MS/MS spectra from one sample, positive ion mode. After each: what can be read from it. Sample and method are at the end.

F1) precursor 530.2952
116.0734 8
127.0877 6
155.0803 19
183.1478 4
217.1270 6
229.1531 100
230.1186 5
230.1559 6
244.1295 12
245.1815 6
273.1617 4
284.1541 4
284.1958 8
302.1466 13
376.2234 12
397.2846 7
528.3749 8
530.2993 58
C27H40N5O6+; most likely C27H39N5O6 as [M+H]+. No structure assigned. A better scan would help confirm this. Retention 3.3 min.
Peak assignments: m/z 530.2993 precursor | m/z 284.1541 C8H22N5O6+ | m/z 244.1295 C10H18N3O4+ | m/z 230.1186 C14H16NO2+ | m/z 229.1531 C11H21N2O3+ | m/z 217.1270 C8H17N4O3+ | m/z 155.0803 C7H11N2O2+ | m/z 127.0877 C6H11N2O+
Possible structures for C27H39N5O6 [M+H]+ (probability): CC(C)CC(NC(=O)C1CCCN1C(=O)C(Cc1ccccc1)NC(=O)C1CCCN1C(=O)CN)C(=O)O, p=14% | CCC(C)C(NC(=O)C1CCCN1C(=O)C(Cc1ccccc1)NC(=O)C1CCCN1C(=O)CN)C(=O)O, p=11% | none of these, p=75%

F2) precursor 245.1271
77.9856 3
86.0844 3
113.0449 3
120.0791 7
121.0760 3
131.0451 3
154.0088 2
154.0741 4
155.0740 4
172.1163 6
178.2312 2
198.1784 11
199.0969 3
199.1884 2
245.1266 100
Composition C14H17N2O2+; not identified further. A better scan would help confirm this. Retention 2.9 min.

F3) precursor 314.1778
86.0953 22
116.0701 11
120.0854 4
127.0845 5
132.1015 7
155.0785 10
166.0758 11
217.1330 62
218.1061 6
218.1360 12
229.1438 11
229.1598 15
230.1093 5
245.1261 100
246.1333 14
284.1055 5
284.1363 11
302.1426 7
Small ions: 116.0701 C5H10NO2+, 86.0953 C5H12N+. Retention 3.1 min.

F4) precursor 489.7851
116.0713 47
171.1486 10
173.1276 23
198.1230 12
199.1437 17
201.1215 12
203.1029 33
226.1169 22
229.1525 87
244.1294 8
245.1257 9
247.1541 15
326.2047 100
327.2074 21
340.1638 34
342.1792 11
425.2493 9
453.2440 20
Small ions: 116.0713 C5H10NO2+. Retention 3.2 min.

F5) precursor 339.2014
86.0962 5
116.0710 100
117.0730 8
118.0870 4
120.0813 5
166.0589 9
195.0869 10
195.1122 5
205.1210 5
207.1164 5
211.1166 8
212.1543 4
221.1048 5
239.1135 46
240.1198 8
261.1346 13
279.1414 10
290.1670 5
Ion formula probably C16H27N4O4+. Retention 2.8 min.
Peak assignments: m/z 261.1346 C13H17N4O2+ | m/z 239.1135 C10H15N4O3+ | m/z 211.1166 C9H15N4O2+ | m/z 205.1210 C13H17O2+ | m/z 195.1122 C10H15N2O2+ | m/z 195.0869 C8H11N4O2+ | m/z 120.0813 C8H10N+ | m/z 116.0710 C5H10NO2+ | m/z 86.0962 C5H12N+

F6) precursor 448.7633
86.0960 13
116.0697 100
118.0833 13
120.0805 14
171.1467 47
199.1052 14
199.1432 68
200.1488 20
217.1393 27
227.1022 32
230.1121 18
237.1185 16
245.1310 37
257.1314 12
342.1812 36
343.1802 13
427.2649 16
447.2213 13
Small ions: 116.0697 C5H10NO2+, 86.0960 C5H12N+. Retention 3.4 min.

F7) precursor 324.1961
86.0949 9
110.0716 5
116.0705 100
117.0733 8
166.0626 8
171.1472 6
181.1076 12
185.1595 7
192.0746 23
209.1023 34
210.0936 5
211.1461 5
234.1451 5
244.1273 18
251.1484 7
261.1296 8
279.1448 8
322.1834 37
Small ions: 116.0705 C5H10NO2+, 86.0949 C5H12N+. Retention 2.8 min.

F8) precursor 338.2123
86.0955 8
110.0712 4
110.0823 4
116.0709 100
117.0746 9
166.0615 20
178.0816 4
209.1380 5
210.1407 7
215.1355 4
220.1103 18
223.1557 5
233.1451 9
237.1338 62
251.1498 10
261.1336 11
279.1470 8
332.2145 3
Small ions: 116.0709 C5H10NO2+, 86.0955 C5H12N+. Retention 3.0 min.

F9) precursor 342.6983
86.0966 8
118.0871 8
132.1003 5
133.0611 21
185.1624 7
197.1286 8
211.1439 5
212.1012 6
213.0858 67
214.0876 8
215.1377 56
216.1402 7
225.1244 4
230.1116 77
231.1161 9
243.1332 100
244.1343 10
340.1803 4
Small ions: 118.0871 C5H12NO2+, 86.0966 C5H12N+. Retention 2.8 min.

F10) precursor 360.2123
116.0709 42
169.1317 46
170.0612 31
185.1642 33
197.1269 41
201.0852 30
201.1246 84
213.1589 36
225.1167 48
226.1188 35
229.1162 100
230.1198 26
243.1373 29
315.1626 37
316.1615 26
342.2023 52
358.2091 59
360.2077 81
Neutral losses: H2O to 342.2023. Small ions: 116.0709 C5H10NO2+. Retention 2.7 min.

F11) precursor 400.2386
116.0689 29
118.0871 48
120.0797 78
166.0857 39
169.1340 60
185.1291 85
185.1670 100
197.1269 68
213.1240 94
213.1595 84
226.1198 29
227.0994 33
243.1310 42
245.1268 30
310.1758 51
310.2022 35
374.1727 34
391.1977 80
Small ions: 118.0871 C5H12NO2+, 116.0689 C5H10NO2+. Retention 3.4 min.

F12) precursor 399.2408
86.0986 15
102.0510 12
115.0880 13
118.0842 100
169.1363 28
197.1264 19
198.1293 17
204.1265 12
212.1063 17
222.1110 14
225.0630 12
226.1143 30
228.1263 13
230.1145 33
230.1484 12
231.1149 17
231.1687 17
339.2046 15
Small ions: 118.0842 C5H12NO2+, 115.0880 C5H11N2O+. Retention 3.2 min.

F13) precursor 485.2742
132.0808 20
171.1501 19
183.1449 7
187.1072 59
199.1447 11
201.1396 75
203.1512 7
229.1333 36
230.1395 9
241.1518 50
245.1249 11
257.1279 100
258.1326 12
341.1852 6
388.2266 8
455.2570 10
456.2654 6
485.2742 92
C26H37N4O5+; most likely C26H36N4O5 as [M+H]+. No structure assigned. Retention 3.3 min.
Peak assignments: m/z 485.2742 precursor | m/z 257.1279 C15H17N2O2+ | m/z 245.1249 C9H17N4O4+ | m/z 229.1333 C14H17N2O+ | m/z 203.1512 C8H19N4O2+ | m/z 201.1396 C13H17N2+ | m/z 199.1447 C10H19N2O2+ | m/z 187.1072 C8H15N2O3+ | m/z 171.1501 C9H19N2O+ | m/z 132.0808 C9H10N+

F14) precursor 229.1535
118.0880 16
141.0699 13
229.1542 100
Composition C11H21N2O3+; not identified further. A better scan would help confirm this. Retention 2.7 min.

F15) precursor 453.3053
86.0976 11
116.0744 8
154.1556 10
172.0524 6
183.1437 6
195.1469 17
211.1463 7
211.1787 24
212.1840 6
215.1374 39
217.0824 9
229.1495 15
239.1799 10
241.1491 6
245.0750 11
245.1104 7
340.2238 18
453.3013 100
Ion formula probably C23H41N4O5+. A better scan would help confirm this. Retention 3.2 min.
Peak assignments: m/z 453.3013 precursor | m/z 245.1104 C10H17N2O5+ | m/z 241.1491 C7H21N4O5+ | m/z 239.1799 C18H23+ | m/z 217.0824 C8H13N2O5+ | m/z 215.1374 C10H19N2O3+ | m/z 211.1787 C12H23N2O+ | m/z 86.0976 C5H12N+

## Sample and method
Sample origin: Staphylococcus epidermidis
Instrument: maXis
Extract: methanol
Material: bacterial culture supernatant extract
Setting: healthy human skin isolate
Medium: Tryptic Soy Broth
Study: Staphylococcus healthy skin isolates
Accession: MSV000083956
